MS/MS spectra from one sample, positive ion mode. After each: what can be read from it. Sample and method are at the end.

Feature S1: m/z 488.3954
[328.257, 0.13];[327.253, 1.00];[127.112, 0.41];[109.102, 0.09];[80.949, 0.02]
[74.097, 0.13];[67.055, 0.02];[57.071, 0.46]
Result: Best ion formula, uncertain: C27H54NO6+. It comes off at 9.9 min.
Fragment ions: 57.071 C4H9+; 109.102 C8H13+; 127.112 C8H15O+; 327.253 C19H35O4+

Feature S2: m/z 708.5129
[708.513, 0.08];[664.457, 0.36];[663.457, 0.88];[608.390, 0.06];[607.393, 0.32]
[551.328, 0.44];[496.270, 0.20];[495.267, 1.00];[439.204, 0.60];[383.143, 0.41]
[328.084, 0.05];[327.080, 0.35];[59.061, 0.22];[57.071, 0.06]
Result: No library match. No formula scored well. Neutral losses: C2H7N to 663.457. Low-mass fragments fit 59.061 C2H7N2+, 57.071 C4H9+. It comes off at 9.9 min.

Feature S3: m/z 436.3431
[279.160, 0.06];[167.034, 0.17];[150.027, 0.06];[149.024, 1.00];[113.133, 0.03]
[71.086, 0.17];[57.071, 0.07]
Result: C26H46NO4+; most likely C26H42O4 as [M+NH4]+. No structure assigned. Likely class: Benzene and substituted derivatives. It comes off at 9.9 min.
Structure candidates for C26H42O4 [M+NH4]+, most likely first: Dinonyl phthalate, CCCCCCCCCOC(=O)c1ccccc1C(=O)OCCCCCCCCC: 11%; Octyl decyl phthalate, CCCCCCCCCCOC(=O)c1ccccc1C(=O)OCCCCCCCC: 5%; 1-O-heptyl 2-O-undecyl benzene-1,2-dicarboxylate, CCCCCCCCCCCOC(=O)c1ccccc1C(=O)OCCCCCCC: 4%; bis(2-ethylheptyl) benzene-1,2-dicarboxylate, CCCCCC(CC)COC(=O)c1ccccc1C(=O)OCC(CC)CCCCC: 3%; other: 77%
Fragment ions: 57.071 C4H9+; 71.086 C5H11+; 149.024 C8H5O3+; 167.034 C8H7O4+; 279.160 C16H23O4+

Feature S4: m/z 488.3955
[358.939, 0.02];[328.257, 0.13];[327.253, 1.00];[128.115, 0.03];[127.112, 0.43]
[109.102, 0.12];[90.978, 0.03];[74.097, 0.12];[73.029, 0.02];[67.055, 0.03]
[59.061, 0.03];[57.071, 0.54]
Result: Best ion formula, uncertain: C27H54NO6+. It comes off at 10.0 min.
Fragment ions: 57.071 C4H9+; 109.102 C8H13+; 127.112 C8H15O+; 327.253 C19H35O4+

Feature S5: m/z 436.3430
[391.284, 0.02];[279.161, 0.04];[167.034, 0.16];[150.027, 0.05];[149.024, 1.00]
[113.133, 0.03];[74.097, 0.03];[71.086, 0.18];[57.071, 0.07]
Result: C26H46NO4+; most likely C26H42O4 as [M+NH4]+. No structure assigned. Likely class: Benzene and substituted derivatives. It comes off at 10.1 min.
Structure candidates for C26H42O4 [M+NH4]+, most likely first: Dinonyl phthalate, CCCCCCCCCOC(=O)c1ccccc1C(=O)OCCCCCCCCC: 11%; Octyl decyl phthalate, CCCCCCCCCCOC(=O)c1ccccc1C(=O)OCCCCCCCC: 5%; 1-O-heptyl 2-O-undecyl benzene-1,2-dicarboxylate, CCCCCCCCCCCOC(=O)c1ccccc1C(=O)OCCCCCCC: 4%; bis(2-ethylheptyl) benzene-1,2-dicarboxylate, CCCCCC(CC)COC(=O)c1ccccc1C(=O)OCC(CC)CCCCC: 3%; other: 77%
Fragment ions: 57.071 C4H9+; 71.086 C5H11+; 149.024 C8H5O3+; 167.034 C8H7O4+; 279.161 C16H23O4+

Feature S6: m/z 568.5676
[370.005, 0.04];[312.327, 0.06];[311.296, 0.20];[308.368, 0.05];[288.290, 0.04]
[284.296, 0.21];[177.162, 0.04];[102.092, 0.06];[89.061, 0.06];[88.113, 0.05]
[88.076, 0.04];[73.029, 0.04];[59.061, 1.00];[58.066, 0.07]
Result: Composition C36H74NO3+; not identified further. This scan alone may not settle the call. Much of the strong signal is not assigned to this ion. It comes off at 10.1 min.

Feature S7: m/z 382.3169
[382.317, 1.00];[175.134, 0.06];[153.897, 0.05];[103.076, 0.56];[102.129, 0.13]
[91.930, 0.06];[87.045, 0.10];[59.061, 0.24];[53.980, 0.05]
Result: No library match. No formula scored well. Low-mass fragments fit 103.076 C5H11O2+, 102.129 C6H16N+, 87.045 C4H7O2+, 59.061 C2H7N2+. It comes off at 10.2 min.

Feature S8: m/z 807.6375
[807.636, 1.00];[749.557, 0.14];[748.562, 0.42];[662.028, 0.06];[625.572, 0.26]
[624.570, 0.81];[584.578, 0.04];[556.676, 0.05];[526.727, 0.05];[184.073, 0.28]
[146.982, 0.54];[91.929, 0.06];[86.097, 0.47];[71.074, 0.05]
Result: A weak lead: SM 40:2;O2, C45H89N2O6P, [M+Na]+. It comes off at 10.2 min.
Fragment ions: 86.097 C5H12N+; 146.982 C2H5NaO4P+; 624.570 C40H75NNaO2+; 748.562 C42H80NNaO6P+; 749.557 C41H79N2NaO6P+; 807.636 C45H89N2NaO6P+ (precursor)

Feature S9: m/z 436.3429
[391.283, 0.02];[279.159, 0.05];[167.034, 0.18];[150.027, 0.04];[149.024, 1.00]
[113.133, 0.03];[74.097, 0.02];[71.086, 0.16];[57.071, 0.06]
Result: C26H46NO4+; most likely C26H42O4 as [M+NH4]+. No structure assigned. Likely class: Benzene and substituted derivatives. It comes off at 10.2 min.
Structure candidates for C26H42O4 [M+NH4]+, most likely first: Dinonyl phthalate, CCCCCCCCCOC(=O)c1ccccc1C(=O)OCCCCCCCCC: 11%; Octyl decyl phthalate, CCCCCCCCCCOC(=O)c1ccccc1C(=O)OCCCCCCCC: 5%; 1-O-heptyl 2-O-undecyl benzene-1,2-dicarboxylate, CCCCCCCCCCCOC(=O)c1ccccc1C(=O)OCCCCCCC: 4%; bis(2-ethylheptyl) benzene-1,2-dicarboxylate, CCCCCC(CC)COC(=O)c1ccccc1C(=O)OCC(CC)CCCCC: 3%; other: 77%
Fragment ions: 57.071 C4H9+; 71.086 C5H11+; 149.024 C8H5O3+; 167.034 C8H7O4+; 279.159 C16H23O4+

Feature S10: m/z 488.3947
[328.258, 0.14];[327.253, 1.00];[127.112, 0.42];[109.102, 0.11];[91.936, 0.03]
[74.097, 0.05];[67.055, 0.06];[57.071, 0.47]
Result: Best ion formula, uncertain: C27H54NO6+. It comes off at 10.4 min.
Fragment ions: 57.071 C4H9+; 67.055 C5H7+; 109.102 C8H13+; 127.112 C8H15O+; 327.253 C19H35O4+

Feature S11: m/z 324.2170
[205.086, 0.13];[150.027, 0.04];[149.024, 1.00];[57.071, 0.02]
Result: Tentatively 2-O-(3-methylbutyl) 1-O-pentyl benzene-1,2-dicarboxylate, CCCCCOC(=O)c1ccccc1C(=O)OCCC(C)C or a related isomer (C18H26O4, [M+NH4]+). Likely class: Benzene and substituted derivatives. It comes off at 10.4 min.
Fragment ions: 149.024 C8H5O3+

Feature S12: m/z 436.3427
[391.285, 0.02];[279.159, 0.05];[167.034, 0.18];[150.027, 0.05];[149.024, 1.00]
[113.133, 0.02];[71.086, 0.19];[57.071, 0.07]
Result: C26H46NO4+; most likely C26H42O4 as [M+NH4]+. No structure assigned. Likely class: Benzene and substituted derivatives. It comes off at 10.5 min.
Structure candidates for C26H42O4 [M+NH4]+, most likely first: Dinonyl phthalate, CCCCCCCCCOC(=O)c1ccccc1C(=O)OCCCCCCCCC: 11%; Octyl decyl phthalate, CCCCCCCCCCOC(=O)c1ccccc1C(=O)OCCCCCCCC: 5%; 1-O-heptyl 2-O-undecyl benzene-1,2-dicarboxylate, CCCCCCCCCCCOC(=O)c1ccccc1C(=O)OCCCCCCC: 4%; bis(2-ethylheptyl) benzene-1,2-dicarboxylate, CCCCCC(CC)COC(=O)c1ccccc1C(=O)OCC(CC)CCCCC: 3%; other: 77%
Fragment ions: 57.071 C4H9+; 71.086 C5H11+; 149.024 C8H5O3+; 167.034 C8H7O4+; 279.159 C16H23O4+

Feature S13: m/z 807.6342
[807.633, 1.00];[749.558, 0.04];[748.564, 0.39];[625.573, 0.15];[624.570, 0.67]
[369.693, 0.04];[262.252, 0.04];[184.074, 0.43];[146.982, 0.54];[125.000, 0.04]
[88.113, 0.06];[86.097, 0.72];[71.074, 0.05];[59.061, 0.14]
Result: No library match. No formula scored well. Neutral losses: C3H9N to 748.564. Low-mass fragments fit 88.113 C5H14N+, 86.097 C5H12N+, 59.061 C2H7N2+. It comes off at 10.6 min.

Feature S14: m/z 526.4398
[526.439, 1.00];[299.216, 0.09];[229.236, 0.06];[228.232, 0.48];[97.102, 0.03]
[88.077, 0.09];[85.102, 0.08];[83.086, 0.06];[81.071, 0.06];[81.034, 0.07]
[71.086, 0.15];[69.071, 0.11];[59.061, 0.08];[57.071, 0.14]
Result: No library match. No formula scored well. Low-mass fragments fit 97.102 C7H13+, 88.077 C4H10NO+, 85.102 C6H13+, 83.086 C6H11+, 81.071 C6H9+, 81.034 C5H5O+, 71.086 C5H11+, 69.071 C5H9+, 59.061 C2H7N2+, 57.071 C4H9+. It comes off at 10.6 min.

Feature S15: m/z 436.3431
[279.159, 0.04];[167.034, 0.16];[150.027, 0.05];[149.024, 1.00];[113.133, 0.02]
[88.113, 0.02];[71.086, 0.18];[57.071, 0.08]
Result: C26H46NO4+; most likely C26H42O4 as [M+NH4]+. No structure assigned. Likely class: Benzene and substituted derivatives. It comes off at 10.7 min.
Structure candidates for C26H42O4 [M+NH4]+, most likely first: Dinonyl phthalate, CCCCCCCCCOC(=O)c1ccccc1C(=O)OCCCCCCCCC: 11%; Octyl decyl phthalate, CCCCCCCCCCOC(=O)c1ccccc1C(=O)OCCCCCCCC: 5%; 1-O-heptyl 2-O-undecyl benzene-1,2-dicarboxylate, CCCCCCCCCCCOC(=O)c1ccccc1C(=O)OCCCCCCC: 4%; bis(2-ethylheptyl) benzene-1,2-dicarboxylate, CCCCCC(CC)COC(=O)c1ccccc1C(=O)OCC(CC)CCCCC: 3%; other: 77%
Fragment ions: 57.071 C4H9+; 71.086 C5H11+; 149.024 C8H5O3+; 167.034 C8H7O4+; 279.159 C16H23O4+

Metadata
Source: Homo sapiens
Preparation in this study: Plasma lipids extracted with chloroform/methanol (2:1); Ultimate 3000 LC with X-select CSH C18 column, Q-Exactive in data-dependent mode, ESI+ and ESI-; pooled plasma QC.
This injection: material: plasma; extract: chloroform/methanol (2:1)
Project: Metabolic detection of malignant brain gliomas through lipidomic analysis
Keywords: Malignant brain gliomas, Lipidomics
